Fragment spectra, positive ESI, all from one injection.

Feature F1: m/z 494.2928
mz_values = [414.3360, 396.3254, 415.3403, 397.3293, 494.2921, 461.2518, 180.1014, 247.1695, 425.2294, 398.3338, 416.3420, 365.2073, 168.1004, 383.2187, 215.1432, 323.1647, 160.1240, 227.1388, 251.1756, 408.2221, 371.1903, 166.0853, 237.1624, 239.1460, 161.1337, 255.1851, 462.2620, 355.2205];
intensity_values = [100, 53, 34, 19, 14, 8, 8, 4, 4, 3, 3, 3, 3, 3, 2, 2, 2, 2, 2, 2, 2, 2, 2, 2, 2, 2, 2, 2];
annotation = ["C27H44NO2+", "C27H42NO+", "", "", "C27H44NO5S+ (precursor)", "", "", "C16H23O2+", "", "", "", "", "", "", "", "", "", "", "", "", "", "", "", "", "", "", "", ""]
Annotation: Ion C27H44NO5S+, likely [M+H]+ of C27H43NO5S; structure open. (p = 0.78). Retention time: 5.6 min.

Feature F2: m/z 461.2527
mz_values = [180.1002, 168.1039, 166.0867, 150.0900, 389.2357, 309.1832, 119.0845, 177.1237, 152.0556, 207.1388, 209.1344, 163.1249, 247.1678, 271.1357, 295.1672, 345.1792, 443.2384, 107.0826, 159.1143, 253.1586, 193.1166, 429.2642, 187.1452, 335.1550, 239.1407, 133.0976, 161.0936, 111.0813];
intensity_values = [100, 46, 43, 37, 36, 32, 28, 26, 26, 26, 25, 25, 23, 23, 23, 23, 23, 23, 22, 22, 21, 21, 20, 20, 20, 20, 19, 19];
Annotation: The ion is C26H37O7+. Another ion of the same compound would help confirm this. Retention time: 5.5 min.

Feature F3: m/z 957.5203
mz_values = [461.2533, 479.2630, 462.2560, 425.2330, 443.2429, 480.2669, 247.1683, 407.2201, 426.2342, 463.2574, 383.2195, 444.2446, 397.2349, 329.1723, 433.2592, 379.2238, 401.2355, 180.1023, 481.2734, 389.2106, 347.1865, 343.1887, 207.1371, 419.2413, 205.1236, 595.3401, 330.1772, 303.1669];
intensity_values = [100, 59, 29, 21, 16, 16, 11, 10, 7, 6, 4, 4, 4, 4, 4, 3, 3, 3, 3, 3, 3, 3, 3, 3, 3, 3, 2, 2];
annotation = ["C26H37O7+", "C26H39O8+", "", "C26H33O5+", "C26H35O6+", "", "C16H23O2+", "C26H31O4+", "", "", "C24H31O4+", "", "C25H33O4+", "C20H25O4+", "", "", "", "", "", "", "", "", "", "", "", "", "", ""]
Annotation: Tentative composition C52H77O16+. (p = 0.78). Retention time: 5.6 min.

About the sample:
Organisms in the study include: Homo sapiens, Rattus norvegicus
MS platform: maXis
Preparation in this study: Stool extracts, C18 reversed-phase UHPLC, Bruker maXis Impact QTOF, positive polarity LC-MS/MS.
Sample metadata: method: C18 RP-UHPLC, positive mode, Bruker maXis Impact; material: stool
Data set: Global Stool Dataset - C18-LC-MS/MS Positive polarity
Tags: Stool
